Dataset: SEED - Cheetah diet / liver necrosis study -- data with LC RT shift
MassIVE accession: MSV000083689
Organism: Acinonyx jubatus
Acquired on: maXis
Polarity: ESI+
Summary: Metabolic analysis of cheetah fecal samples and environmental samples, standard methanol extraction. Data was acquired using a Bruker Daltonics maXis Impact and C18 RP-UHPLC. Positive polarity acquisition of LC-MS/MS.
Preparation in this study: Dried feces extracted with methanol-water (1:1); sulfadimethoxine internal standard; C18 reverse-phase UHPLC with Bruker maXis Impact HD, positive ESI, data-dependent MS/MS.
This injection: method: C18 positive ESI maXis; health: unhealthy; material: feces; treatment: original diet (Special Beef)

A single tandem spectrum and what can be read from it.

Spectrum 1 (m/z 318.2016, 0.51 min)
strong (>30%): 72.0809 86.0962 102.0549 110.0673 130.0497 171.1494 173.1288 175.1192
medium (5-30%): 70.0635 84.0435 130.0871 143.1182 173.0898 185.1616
Fragments with one fitting formula: 171.1494 C9H19N2O+, 143.1182 C7H15N2O+, 130.0497 C5H8NO3+, 102.0549 C4H8NO2+, 86.0962 C5H12N+, 84.0435 C4H6NO+, 72.0809 C4H10N+. Possible markers: 86.0962 (leucine or isoleucine immonium), 84.0435 (glutamate or glutamine fragment). Formula candidates: C14H28N3O5+ (score 0.32, explains 67%).
